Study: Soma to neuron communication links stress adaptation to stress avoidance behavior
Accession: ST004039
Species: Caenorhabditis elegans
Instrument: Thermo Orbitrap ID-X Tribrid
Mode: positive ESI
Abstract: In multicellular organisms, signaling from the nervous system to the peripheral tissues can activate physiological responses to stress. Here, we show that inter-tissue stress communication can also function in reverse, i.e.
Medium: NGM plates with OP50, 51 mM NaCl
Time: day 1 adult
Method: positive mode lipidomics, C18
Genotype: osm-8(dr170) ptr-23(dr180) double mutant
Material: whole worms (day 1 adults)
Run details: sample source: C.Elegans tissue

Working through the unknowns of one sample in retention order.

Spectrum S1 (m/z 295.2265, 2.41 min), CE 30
strong (>30%): 79.098 109.100 [C8H13+] 123.080 [C8H11O+] 123.117 [C9H15+] 149.132 [C11H17+] 176.044 232.918
Call: Tentative composition C18H31O3+. (p = 0.82) The spectrum may be mixed.
Chance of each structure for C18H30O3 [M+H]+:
ethyl 4,8,12-trimethyl-3-oxotrideca-7,11-dienoate, CCOC(=O)CC(=O)C(C)CCC=C(C)CCC=C(C)C (0.08)
CC1C(C)(OC(=O)C=CO)CCC2C(C)(C)CCCC21C (0.05)
none of these (0.87)

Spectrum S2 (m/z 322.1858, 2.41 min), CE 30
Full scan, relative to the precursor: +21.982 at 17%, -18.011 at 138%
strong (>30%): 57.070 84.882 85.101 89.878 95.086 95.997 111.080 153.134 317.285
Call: Tentative composition C14H28NO7+. This ion alone may not settle the call. Much of the strong signal is not assigned to this ion.

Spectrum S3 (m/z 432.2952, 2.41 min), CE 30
strong (>30%): 88.112 [C5H14N+] 119.086 [C9H11+]
medium (5-30%): 59.060 219.262 399.836
Call: Tentative composition C22H42NO7+. A better scan would help confirm this. (p = 0.71) The spectrum may be mixed.

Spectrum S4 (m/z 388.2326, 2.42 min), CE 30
strong (>30%): 88.112 [C5H14N+] 269.248 [C17H33O2+]
medium (5-30%): 101.060 [C5H9O2+] 254.229 329.163
Call: Tentative composition C19H34NO7+. This ion alone may not settle the call. (p = 0.78) The spectrum may be mixed.

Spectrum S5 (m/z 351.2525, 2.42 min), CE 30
strong (>30%): 51.949 56.028 83.049 [C5H7O+] 137.132 [C10H17+] 183.138 [C11H19O2+] 197.155
Call: Ion formula C21H35O4+; adduct and structure open. A better scan would help confirm this. (p = 0.91) The spectrum may be mixed.

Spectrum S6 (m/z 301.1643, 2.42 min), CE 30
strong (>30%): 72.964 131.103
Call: Tentative composition C15H25O6+. This ion alone may not settle the call. The spectrum may be mixed.

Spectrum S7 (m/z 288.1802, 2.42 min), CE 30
strong (>30%): 60.044 [C2H6NO+] 88.076 [C4H10NO+] 106.086 [C4H12NO2+] 270.278
medium (5-30%): 113.059 [C6H9O2+] 147.044 [C9H7O2+] 227.200 256.837 284.078
Call: Tentative composition C14H26NO5+. (p = 0.76) The spectrum may be mixed.

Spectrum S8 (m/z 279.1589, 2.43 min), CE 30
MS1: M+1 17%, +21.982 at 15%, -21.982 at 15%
strong (>30%): 149.023 [C8H5O3+]
Call: C16H23O4+; most likely C16H22O4 as [M+H]+. No structure assigned. (p = 0.73).
Chance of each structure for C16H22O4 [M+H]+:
Dibutyl phthalate, CCCCOC(=O)c1ccccc1C(=O)OCCCC (0.26)
Diisobutyl phthalate, CC(C)COC(=O)c1ccccc1C(=O)OCC(C)C (0.07)
Octyl hydrogen phthalate, CCCCCCCCOC(=O)c1ccccc1C(=O)O (0.03)
none of these (0.64)

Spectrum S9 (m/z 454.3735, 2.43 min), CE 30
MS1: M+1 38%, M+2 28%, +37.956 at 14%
strong (>30%): 55.985 57.070 [C4H9+] 71.085 [C5H11+] 85.101 [C6H13+] 88.112 89.060 [C4H9O2+] 112.853 133.086 [C6H13O3+] 137.095 171.796 430.431 432.939
Call: Tentative composition C23H52NO7+. (p = 0.80)

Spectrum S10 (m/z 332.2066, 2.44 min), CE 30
strong (>30%): 85.002 97.065 [C6H9O+] 136.921 143.167 169.086 [C9H13O3+]
Call: Tentative composition C16H30NO6+. A better scan would help confirm this. (p = 0.78) The spectrum may be mixed.

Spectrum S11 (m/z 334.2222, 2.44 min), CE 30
strong (>30%): 97.065 [C6H9O+] 101.060 [C5H9O2+] 109.064 [C7H9O+] 113.060 [C6H9O2+] 115.076 [C6H11O2+] 123.080 [C8H11O+]
medium (5-30%): 61.024 69.070 [C5H9+] 89.059 [C4H9O2+] 96.008 149.060 [C9H9O2+] 169.086 [C9H13O3+] 247.207
Call: C16H32NO6+; most likely C16H28O6 as [M+NH4]+. No structure assigned. (p = 0.72) The spectrum may be mixed.

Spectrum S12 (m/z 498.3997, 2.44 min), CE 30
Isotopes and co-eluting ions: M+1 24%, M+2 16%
strong (>30%): 71.086 [C5H11+] 85.101 [C6H13+] 88.112 89.060 [C4H9O2+] 133.086 [C6H13O3+] 206.014 295.352 349.806
medium (5-30%): 208.065 403.232 421.035
Call: Tentative composition C25H56NO8+. (p = 0.85)

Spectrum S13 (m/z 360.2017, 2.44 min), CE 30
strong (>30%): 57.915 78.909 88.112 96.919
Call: Tentative composition C17H30NO7+. A better scan would help confirm this. Much of the strong signal is not assigned to this ion. The spectrum may be mixed.

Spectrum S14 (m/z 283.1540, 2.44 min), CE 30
strong (>30%): 87.891 97.065 [C6H9O+] 109.101 [C8H13+] 109.917 113.097 [C7H13O+] 123.080 [C8H11O+] 168.974
Call: Tentative composition C15H23O5+. (p = 0.65) The spectrum may be mixed.

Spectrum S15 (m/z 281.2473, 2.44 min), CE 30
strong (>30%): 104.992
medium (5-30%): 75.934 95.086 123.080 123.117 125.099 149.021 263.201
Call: Ion formula C18H33O2+; adduct and structure open. A better scan would help confirm this. Much of the strong signal is not assigned to this ion. The spectrum may be mixed.

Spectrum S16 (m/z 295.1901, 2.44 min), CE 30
strong (>30%): 62.060 109.101 [C8H13+] 123.117 [C9H15+] 279.069
Call: Tentative composition C17H27O4+. (p = 0.64) The spectrum may be mixed.

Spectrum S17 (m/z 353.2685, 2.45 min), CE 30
strong (>30%): 63.072 109.101 [C8H13+] 113.049 123.080 [C8H11O+] 123.117 [C9H15+] 158.885 166.838
Call: Ion formula C21H37O4+; adduct and structure open. A better scan would help confirm this. (p = 0.95) The spectrum may be mixed.

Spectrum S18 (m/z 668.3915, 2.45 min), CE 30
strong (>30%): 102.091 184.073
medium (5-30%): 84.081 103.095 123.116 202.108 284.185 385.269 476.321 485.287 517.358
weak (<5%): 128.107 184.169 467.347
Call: Low-mass fragments fit 123.116 C9H15+, 102.091 C5H12NO+, 84.081 C5H10N+. The spectrum may be mixed.

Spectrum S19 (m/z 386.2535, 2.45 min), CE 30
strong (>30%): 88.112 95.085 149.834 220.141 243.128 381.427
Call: Tentative composition C20H36NO6+. A better scan would help confirm this. Much of the strong signal is not assigned to this ion. The spectrum may be mixed.

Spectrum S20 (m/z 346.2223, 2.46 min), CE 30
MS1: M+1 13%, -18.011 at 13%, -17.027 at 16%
strong (>30%): 62.035 79.004 88.112 [C5H14N+] 113.060 [C6H9O2+] 243.240 322.901
Call: Tentative composition C17H32NO6+. A better scan would help confirm this. (p = 0.89)

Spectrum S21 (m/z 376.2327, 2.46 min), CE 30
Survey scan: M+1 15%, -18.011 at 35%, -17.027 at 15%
strong (>30%): 88.112 [C5H14N+] 97.065 [C6H9O+] 99.044 [C5H7O2+] 113.060 [C6H9O2+] 123.080 [C8H11O+] 263.236
Call: Tentative composition C18H34NO7+. (p = 0.67)

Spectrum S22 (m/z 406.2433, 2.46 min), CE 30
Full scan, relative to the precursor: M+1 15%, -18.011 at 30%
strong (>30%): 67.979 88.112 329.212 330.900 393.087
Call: Tentative composition C19H36NO8+. A better scan would help confirm this. Much of the strong signal is not assigned to this ion.

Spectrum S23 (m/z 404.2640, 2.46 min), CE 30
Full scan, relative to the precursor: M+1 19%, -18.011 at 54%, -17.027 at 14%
strong (>30%): 58.895 88.112 [C5H14N+] 97.065 [C6H9O+] 99.044 [C5H7O2+] 115.074 [C6H11O2+] 130.140 273.964
Call: Tentative composition C20H38NO7+. A better scan would help confirm this. (p = 0.88)

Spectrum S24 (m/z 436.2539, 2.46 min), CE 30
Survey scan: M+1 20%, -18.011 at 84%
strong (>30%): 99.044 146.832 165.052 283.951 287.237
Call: Tentative composition C20H38NO9+. This ion alone may not settle the call. Much of the strong signal is not assigned to this ion.

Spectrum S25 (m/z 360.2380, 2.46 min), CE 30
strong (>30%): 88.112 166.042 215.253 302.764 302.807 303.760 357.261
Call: Tentative composition C18H34NO6+. A better scan would help confirm this. Much of the strong signal is not assigned to this ion. The spectrum may be mixed.

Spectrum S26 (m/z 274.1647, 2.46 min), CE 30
strong (>30%): 101.059 [C5H9O2+] 108.109 111.080 [C7H11O+] 113.060 [C6H9O2+] 146.894 149.906 193.122 [C12H17O2+ (loss of CH7NO3)] 239.128 257.139 [C13H21O5+ (loss of NH3)]
Call: C13H24NO5+; most likely C13H20O5 as [M+NH4]+. No structure assigned. (p = 0.89) The spectrum may be mixed.

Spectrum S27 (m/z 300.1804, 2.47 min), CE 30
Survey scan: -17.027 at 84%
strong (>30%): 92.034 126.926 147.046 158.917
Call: Tentative composition C15H26NO5+. A better scan would help confirm this. Much of the strong signal is not assigned to this ion.

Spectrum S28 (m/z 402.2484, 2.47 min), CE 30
strong (>30%): 59.060 88.112 [C5H14N+] 99.044 [C5H7O2+] 109.101 [C8H13+] 153.093 232.092
Call: Tentative composition C20H36NO7+. A better scan would help confirm this. (p = 0.80) The spectrum may be mixed.

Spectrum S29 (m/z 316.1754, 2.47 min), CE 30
strong (>30%): 99.099 102.091 [C5H12NO+] 111.044 [C6H7O2+] 123.117 [C9H15+] 216.124
Call: Tentative composition C15H26NO6+. (p = 0.77) The spectrum may be mixed.
